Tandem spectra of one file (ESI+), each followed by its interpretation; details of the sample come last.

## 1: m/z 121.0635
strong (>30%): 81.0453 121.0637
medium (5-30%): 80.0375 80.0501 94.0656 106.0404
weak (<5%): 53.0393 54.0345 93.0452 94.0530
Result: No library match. No confident formula. By mass alone: 106.0404 C5H4N3+, 81.0453 C4H5N2+, 80.0501 C5H6N+. Elutes at 21.8 min.

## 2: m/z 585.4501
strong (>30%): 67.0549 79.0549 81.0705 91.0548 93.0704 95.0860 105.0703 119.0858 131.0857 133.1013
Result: Tentative composition C37H61O5+. Elutes at 22.2 min.
Peak assignments: 67.0549: C5H7+ | 79.0549: C6H7+ | 81.0705: C6H9+ | 91.0548: C7H7+ | 93.0704: C7H9+ | 95.0860: C7H11+ | 105.0703: C8H9+ | 119.0858: C9H11+ | 131.0857: C10H11+ | 133.1013: C10H13+

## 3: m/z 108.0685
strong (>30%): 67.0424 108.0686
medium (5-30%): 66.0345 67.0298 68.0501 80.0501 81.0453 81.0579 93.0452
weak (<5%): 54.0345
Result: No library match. No confident formula. Mass differences fit HCN to 81.0579. By mass alone: 93.0452 C5H5N2+, 81.0453 C4H5N2+, 80.0501 C5H6N+, 68.0501 C4H6N+, 67.0298 C3H3N2+, 66.0345 C4H4N+, 54.0345 C3H4N+. Elutes at 22.2 min.

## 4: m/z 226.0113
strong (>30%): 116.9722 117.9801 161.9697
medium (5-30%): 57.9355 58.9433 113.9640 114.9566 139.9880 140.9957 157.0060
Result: Likely inorganic or metal-containing ion. Elutes at 22.0 min.

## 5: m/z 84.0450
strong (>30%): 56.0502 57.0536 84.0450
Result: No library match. No confident formula. Mass differences fit CO to 56.0502. By mass alone: 56.0502 C3H6N+. Elutes at 22.1 min.

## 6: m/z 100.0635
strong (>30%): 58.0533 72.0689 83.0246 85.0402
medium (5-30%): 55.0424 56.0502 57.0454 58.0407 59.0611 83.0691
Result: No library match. No confident formula. Mass differences fit CO to 72.0689, C2H2O to 58.0533. By mass alone: 85.0402 C3H5N2O+, 59.0611 C2H7N2+, 57.0454 C2H5N2+, 56.0502 C3H6N+. Elutes at 22.1 min.

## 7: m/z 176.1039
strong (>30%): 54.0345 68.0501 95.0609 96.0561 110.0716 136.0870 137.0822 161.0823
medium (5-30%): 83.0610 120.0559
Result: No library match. No confident formula. By mass alone: 136.0870 C7H10N3+, 110.0716 C5H8N3+, 83.0610 C4H7N2+, 68.0501 C4H6N+, 54.0345 C3H4N+. Elutes at 21.9 min.

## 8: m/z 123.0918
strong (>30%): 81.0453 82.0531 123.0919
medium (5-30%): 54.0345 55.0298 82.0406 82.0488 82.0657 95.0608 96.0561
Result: Ion C7H11N2+, likely [M+H]+ of C7H10N2; structure open. Elutes at 22.0 min.
Peak assignments: 54.0345: C3H4N+ | 55.0298: C2H3N2+ | 81.0453: C4H5N2+ | 82.0657: C5H8N+ | 95.0608: C5H7N2+ | 123.0919: C7H11N2+ precursor

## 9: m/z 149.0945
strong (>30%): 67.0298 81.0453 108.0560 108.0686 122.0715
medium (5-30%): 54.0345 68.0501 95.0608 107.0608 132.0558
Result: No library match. No confident formula. By mass alone: 122.0715 C6H8N3+, 108.0560 C5H6N3+, 107.0608 C6H7N2+, 95.0608 C5H7N2+, 81.0453 C4H5N2+. Elutes at 21.9 min.

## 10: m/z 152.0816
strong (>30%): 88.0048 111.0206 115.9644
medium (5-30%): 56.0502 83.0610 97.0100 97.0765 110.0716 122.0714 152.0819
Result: Composition C7H10N3O+; not identified further. Another ion of the same compound would help confirm this. Elutes at 21.8 min.

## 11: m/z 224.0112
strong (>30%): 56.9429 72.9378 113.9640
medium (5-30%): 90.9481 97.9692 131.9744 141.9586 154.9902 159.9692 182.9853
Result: Likely inorganic or metal-containing ion. Elutes at 22.1 min.

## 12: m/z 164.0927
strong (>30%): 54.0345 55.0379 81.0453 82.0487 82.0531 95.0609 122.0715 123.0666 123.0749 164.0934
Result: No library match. Candidate ion formulas, none certain: C7H10N5+ 0.88. Top candidate: [M+H]+ of C7H9N5. Assuming C7H10N5+: main product ions: 123.0666 C5H7N4+, 122.0715 C6H8N3+, 95.0609 C5H7N2+, 81.0453 C4H5N2+, 54.0345 C3H4N+. Elutes at 21.8 min.

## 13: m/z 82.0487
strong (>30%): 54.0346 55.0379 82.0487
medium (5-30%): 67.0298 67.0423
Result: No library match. No confident formula. Mass differences fit HCN to 55.0379. Elutes at 21.9 min.

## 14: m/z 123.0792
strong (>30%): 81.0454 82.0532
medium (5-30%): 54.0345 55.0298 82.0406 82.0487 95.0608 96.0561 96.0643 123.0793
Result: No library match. No confident formula. By mass alone: 96.0561 C4H6N3+, 95.0608 C5H7N2+, 82.0406 C3H4N3+, 81.0454 C4H5N2+, 55.0298 C2H3N2+, 54.0345 C3H4N+. Elutes at 22.0 min.

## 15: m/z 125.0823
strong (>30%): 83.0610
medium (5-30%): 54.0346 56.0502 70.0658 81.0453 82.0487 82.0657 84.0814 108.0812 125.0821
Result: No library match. Candidate ion formulas, none certain: C5H9N4+ 0.76. Top candidate: [M+H]+ of C5H8N4. Assuming C5H9N4+: fragments: 83.0610 C4H7N2+, 81.0453 C4H5N2+, 70.0658 C4H8N+, 56.0502 C3H6N+, 54.0346 C3H4N+. Elutes at 22.1 min.

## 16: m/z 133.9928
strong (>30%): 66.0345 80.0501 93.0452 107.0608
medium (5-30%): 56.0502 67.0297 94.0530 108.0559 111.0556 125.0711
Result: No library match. No confident formula. Elutes at 22.0 min.

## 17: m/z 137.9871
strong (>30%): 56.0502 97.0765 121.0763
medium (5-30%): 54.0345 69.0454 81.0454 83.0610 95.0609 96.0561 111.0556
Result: Likely inorganic or metal-containing ion. This scan alone may not settle the call. Elutes at 22.0 min.

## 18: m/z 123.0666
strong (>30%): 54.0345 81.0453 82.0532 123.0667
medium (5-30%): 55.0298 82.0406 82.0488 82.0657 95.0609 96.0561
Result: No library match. Candidate ion formulas, none certain: C5H7N4+ 0.76. Top candidate: [M+H]+ of C5H6N4. Assuming C5H7N4+: fragment formulas: 96.0561 C4H6N3+, 82.0406 C3H4N3+, 81.0453 C4H5N2+, 55.0298 C2H3N2+, 54.0345 C3H4N+. Mass differences fit HCN to 96.0561. Elutes at 21.8 min.

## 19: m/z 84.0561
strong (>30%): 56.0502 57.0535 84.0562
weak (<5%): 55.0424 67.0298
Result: Ion C3H6N3+, likely [M+H]+ of C3H5N3; structure open. Elutes at 21.9 min.

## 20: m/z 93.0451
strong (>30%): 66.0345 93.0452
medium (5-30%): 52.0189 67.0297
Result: Ion C5H5N2+, likely [M+H]+ of C5H4N2; structure open. Elutes at 21.8 min.
Peak assignments: 52.0189: C3H2N+ | 66.0345: C4H4N+ | 67.0297: C3H3N2+ | 93.0452: C5H5N2+ precursor

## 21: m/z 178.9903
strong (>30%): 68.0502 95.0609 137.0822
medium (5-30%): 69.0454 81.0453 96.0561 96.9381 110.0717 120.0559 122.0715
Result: Likely inorganic or metal-containing ion. This scan alone may not settle the call. Elutes at 22.0 min.

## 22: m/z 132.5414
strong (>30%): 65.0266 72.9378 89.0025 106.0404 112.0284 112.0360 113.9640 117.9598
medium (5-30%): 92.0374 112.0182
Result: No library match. No confident formula. Elutes at 21.8 min.

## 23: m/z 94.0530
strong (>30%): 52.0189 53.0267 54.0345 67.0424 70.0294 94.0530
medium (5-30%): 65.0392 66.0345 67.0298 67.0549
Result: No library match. No confident formula. Mass differences fit HCN to 67.0424. By mass alone: 67.0298 C3H3N2+, 66.0345 C4H4N+, 65.0392 C5H5+, 54.0345 C3H4N+, 52.0189 C3H2N+. Elutes at 21.9 min.

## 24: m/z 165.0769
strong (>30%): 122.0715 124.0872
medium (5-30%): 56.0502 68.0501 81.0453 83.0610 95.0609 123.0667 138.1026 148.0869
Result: Ion C7H9N4O+, likely [M+H]+ of C7H8N4O; structure open. Elutes at 22.1 min.
Peak assignments: 56.0502: C3H6N+ | 68.0501: C4H6N+ | 81.0453: C4H5N2+ | 83.0610: C4H7N2+ | 95.0609: C5H7N2+ | 122.0715: C6H8N3+ | 123.0667: C5H7N4+

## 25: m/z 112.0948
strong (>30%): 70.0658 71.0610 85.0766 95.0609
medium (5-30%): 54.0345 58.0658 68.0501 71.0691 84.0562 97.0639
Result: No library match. No confident formula. Elutes at 21.8 min.

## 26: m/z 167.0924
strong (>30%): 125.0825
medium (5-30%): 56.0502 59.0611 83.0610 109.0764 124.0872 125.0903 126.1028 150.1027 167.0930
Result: Ion C7H11N4O+, likely [M+H]+ of C7H10N4O; structure open. Elutes at 21.9 min.
Candidates for C7H10N4O [M+H]+, with the chance of each: CC(=O)Nc1nc(C)nc(C)n1 (in silico) (9%) | CC(=O)Nc1nnc(C)c(C)n1 (in silico) (5%) | N-(4-amino-2-methylpyrimidin-5-yl)acetamide, CC(=O)Nc1cnc(C)nc1N (4%) | none of these (82%)
Peak assignments: 56.0502: C3H6N+ | 59.0611: C2H7N2+ | 83.0610: C4H7N2+ | 109.0764: C6H9N2+ | 124.0872: C6H10N3+ | 125.0825: C5H9N4+ | 167.0930: C7H11N4O+ precursor

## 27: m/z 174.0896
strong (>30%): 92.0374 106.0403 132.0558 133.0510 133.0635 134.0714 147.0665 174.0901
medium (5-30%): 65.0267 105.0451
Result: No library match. No confident formula. By mass alone: 134.0714 C7H8N3+, 132.0558 C7H6N3+, 106.0403 C5H4N3+, 105.0451 C6H5N2+. Elutes at 22.0 min.

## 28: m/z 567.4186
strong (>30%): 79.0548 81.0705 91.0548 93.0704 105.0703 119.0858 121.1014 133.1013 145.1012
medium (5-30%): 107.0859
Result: Tentative composition C40H55O2+. Elutes at 22.1 min.
Peak assignments: 79.0548: C6H7+ | 81.0705: C6H9+ | 91.0548: C7H7+ | 93.0704: C7H9+ | 105.0703: C8H9+ | 107.0859: C8H11+ | 119.0858: C9H11+ | 121.1014: C9H13+ | 133.1013: C10H13+ | 145.1012: C11H13+

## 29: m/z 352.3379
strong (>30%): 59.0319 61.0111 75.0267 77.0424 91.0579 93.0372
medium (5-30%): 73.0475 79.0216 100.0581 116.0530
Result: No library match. No confident formula. Elutes at 21.9 min.

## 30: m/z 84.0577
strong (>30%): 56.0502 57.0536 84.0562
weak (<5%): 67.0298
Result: Ion C3H6N3+, likely [M+H]+ of C3H5N3; structure open. Elutes at 22.1 min.

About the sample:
Species: Arabidopsis thaliana
Mass spectrometer: Q Exactive
Genotype: sulfotransferase 2a mutant
Treatment: wounding
Extract: methanol-water (1:1)
Setting: ambient light
Material: leaves
Method: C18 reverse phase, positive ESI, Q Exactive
Time: 3 h after wounding
Dataset: Athaliana WT mutant 0-6h positive mode
